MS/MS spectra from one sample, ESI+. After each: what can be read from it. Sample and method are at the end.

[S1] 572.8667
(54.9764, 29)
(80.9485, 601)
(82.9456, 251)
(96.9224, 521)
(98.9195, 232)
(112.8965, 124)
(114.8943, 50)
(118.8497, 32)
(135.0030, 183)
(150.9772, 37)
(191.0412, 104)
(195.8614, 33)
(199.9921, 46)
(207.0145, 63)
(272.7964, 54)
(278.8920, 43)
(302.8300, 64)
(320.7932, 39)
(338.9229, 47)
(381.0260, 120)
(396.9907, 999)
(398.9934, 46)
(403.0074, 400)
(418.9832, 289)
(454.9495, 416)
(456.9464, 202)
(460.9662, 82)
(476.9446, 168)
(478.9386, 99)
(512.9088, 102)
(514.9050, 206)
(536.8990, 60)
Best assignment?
Likely inorganic or metal-containing ion. Estimated probability 0.80. Retention 19 s.

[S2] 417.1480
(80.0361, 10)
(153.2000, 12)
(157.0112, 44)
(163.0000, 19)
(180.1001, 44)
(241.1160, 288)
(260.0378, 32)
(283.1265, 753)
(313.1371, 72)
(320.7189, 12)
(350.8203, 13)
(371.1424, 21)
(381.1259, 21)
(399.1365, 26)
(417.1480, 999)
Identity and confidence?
Losses from the precursor: C6H8O6 to 241.1160. Formula candidates: C15H26N2NaO10+, score 0.82. Top candidate: [M+Na]+ of C15H26N2O10. Assuming C15H26N2NaO10+: fragments: 313.1371 C12H22N2NaO6+, 283.1265 C11H20N2NaO5+, 260.0378 C7H11NNaO8+, 241.1160 C9H18N2NaO4+, 180.1001 C8H15NNaO2+, 157.0112 C4H6NaO5+. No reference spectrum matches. Retention 170 s.

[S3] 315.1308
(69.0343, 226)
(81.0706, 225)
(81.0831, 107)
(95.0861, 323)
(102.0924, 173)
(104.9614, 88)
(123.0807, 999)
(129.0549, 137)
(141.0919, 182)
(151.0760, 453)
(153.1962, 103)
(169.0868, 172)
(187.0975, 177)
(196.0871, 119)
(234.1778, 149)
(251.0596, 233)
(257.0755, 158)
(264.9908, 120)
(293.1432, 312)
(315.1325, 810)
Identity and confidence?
Small ions: 169.0868 C9H13O3+, 151.0760 C9H11O2+, 141.0919 C8H13O2+, 129.0549 C6H9O3+, 123.0807 C8H11O+, 95.0861 C7H11+, 81.0706 C6H9+, 69.0343 C4H5O+. Formula candidates: C10H24N2O7P+, score 0.14. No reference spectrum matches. Retention 184 s.

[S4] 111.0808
(53.0395, 9)
(55.0187, 41) = C3H3O+ loss of C4H8
(55.0551, 156) = C4H7+ loss of C3H4O
(57.0343, 15) = C3H5O+ loss of C4H6
(67.0550, 21) = C5H7+ loss of C2H4O
(69.0342, 32) = C4H5O+ loss of C3H6
(69.0706, 6)
(71.0498, 6)
(81.0705, 21) = C6H9+ loss of CH2O
(83.0498, 29) = C5H7O+ loss of C2H4
(83.0861, 80) = C6H11+ loss of CO
(88.0047, 6)
(91.0548, 89)
(93.0704, 270) = C7H9+ loss of H2O
(95.0497, 40) = C6H7O+ loss of CH4
(105.0452, 13)
(111.0808, 999) = precursor
Identity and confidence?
Ion C7H11O+, likely [M+H]+ of C7H10O; structure open. Estimated probability 0.86. Retention 190 s.

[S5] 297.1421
(84.0062, 118) = CH3NNaO2+
(93.0702, 12)
(111.0808, 333) = C7H11O+ loss of C5H11N2NaO4
(126.0527, 384) = C4H9NNaO2+ loss of C8H13NO3
(129.0912, 6)
(133.0624, 8)
(150.0889, 9)
(151.0732, 10)
(192.1358, 5)
(194.0788, 115) = C8H13NNaO3+ loss of C4H9NO2
(236.1257, 401) = C11H19NNaO3+ loss of CH3NO2
(253.1529, 7)
(297.1421, 999) = precursor
What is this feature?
Ion C12H22N2NaO5+, likely [M+Na]+ of C12H22N2O5; structure open. Estimated probability 0.81. Retention 191 s.
Candidates for C12H22N2O5 [M+Na]+, with the chance of each: CC(=O)CC(C)(COC(N)=O)COC(=O)NC(C)C (in silico) (13%); other (87%)

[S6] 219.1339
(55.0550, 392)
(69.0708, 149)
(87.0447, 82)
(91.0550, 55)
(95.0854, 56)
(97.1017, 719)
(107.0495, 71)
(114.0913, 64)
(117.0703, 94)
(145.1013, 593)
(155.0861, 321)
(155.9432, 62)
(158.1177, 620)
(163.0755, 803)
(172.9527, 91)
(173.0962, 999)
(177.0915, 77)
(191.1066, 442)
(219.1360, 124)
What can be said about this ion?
The ion is C9H19N2O4+. Retention 196 s.

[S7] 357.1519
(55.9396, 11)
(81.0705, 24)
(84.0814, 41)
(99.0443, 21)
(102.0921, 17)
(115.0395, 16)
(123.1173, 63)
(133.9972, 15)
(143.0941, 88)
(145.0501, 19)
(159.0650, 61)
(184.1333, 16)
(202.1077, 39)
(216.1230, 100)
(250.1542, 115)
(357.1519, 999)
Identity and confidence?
Small ions: 145.0501 C6H9O4+, 123.1173 C9H15+, 115.0395 C5H7O3+, 102.0921 C5H12NO+, 99.0443 C5H7O2+, 84.0814 C5H10N+, 81.0705 C6H9+. Formula: undetermined. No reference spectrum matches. Retention 198 s.

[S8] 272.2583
(57.0705, 10)
(71.0858, 5)
(85.1018, 7)
(87.0446, 245) = C4H7O2+ loss of C12H27N
(95.0859, 6)
(114.0915, 12) = C6H12NO+ loss of C10H22O
(132.1021, 16) = C6H14NO2+ loss of C10H20
(175.0153, 20)
(186.2216, 206) = C12H28N+ loss of C4H6O2
(272.2584, 999) = precursor
What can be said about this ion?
Likely 3-carboxypropyl-decyl-dimethylazanium, CCCCCCCCCC[N+](C)(C)CCCC(=O)O or a close isomer (C16H34NO2, [M]+). Class: Fatty Acyls. Estimated probability 0.76. Retention 274 s.
Candidates for C16H34NO2 [M]+, with the chance of each: 3-carboxypropyl-decyl-dimethylazanium, CCCCCCCCCC[N+](C)(C)CCCC(=O)O (76%); other (24%)

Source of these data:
Organism: Homo sapiens
MS platform: Q Exactive
Clinical group: healthy
Method: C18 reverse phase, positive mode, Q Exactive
Extract: methanol-water (4:1)
Material: blood plasma
Title: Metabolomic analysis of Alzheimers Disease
Tags: Alzheimer's, Plasma, CSF
Repository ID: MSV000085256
